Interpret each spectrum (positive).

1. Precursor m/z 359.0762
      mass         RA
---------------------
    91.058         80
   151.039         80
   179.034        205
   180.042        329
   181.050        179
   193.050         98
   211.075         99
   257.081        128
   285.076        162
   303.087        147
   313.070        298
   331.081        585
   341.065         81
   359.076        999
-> Possibly a dimer of the ion at 180.042. Formula: undetermined. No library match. RT 0.6 min.

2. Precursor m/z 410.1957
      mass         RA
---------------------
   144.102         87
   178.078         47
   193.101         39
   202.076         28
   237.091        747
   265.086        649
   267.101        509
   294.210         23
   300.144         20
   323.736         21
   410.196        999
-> Formula: undetermined. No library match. RT 3.2 min.

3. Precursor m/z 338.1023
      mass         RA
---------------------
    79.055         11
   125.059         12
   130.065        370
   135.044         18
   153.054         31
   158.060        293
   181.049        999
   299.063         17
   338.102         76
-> By mass alone: 158.060 C10H8NO+, 130.065 C9H8N+. Possible markers: 130.065 (indole methylene). Formula: undetermined. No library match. RT 3.0 min.

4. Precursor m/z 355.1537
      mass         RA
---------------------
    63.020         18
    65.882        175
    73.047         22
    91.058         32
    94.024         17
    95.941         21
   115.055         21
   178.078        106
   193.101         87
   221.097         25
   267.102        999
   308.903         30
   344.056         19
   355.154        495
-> Formula: undetermined. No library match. RT 3.3 min.

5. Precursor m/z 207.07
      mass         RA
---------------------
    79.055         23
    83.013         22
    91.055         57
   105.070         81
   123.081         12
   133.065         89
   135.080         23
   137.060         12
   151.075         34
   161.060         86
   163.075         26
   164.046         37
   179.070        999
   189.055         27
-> By mass alone: 105.070 C8H9+, 91.055 C7H7+. Formula: undetermined. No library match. RT 2.4 min.

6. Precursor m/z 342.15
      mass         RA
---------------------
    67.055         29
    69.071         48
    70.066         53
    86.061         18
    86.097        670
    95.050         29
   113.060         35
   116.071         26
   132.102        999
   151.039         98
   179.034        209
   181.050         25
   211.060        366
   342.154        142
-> By mass alone: 151.039 C8H7O3+, 132.102 C6H14NO2+, 86.097 C5H12N+. Possible markers: 86.097 (leucine or isoleucine immonium). Formula: undetermined. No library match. RT 2.1 min.

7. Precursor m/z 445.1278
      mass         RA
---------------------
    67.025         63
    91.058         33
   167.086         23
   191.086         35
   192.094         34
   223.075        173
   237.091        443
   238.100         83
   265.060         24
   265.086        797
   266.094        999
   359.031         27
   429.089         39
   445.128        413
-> Formula: undetermined. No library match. RT 3.5 min.

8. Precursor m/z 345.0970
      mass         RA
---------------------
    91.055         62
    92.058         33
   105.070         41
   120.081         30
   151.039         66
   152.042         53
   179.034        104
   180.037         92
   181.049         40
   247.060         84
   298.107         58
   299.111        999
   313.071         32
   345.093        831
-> By mass alone: 151.039 C8H7O3+, 91.055 C7H7+. Formula: undetermined. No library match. RT 2.6 min.

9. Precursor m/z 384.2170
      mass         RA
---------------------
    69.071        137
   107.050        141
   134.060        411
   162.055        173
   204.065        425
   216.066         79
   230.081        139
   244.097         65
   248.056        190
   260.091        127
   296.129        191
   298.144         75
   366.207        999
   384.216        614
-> By mass alone: 134.060 C8H8NO+, 107.050 C7H7O+. Formula: undetermined. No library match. RT 5.2 min.

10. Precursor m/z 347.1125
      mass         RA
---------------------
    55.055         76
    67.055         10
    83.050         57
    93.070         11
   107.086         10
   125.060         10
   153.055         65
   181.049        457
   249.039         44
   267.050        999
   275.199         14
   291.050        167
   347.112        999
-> By mass alone: 153.055 C8H9O3+, 83.050 C5H7O+. Formula: undetermined. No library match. RT 2.7 min.

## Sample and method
Species: Epicoccum nigrum
Acquired on: Q Exactive Plus
Preparation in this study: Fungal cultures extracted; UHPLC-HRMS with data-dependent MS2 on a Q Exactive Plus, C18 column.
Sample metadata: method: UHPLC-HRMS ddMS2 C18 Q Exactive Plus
Study: environmental fungi dataset 01
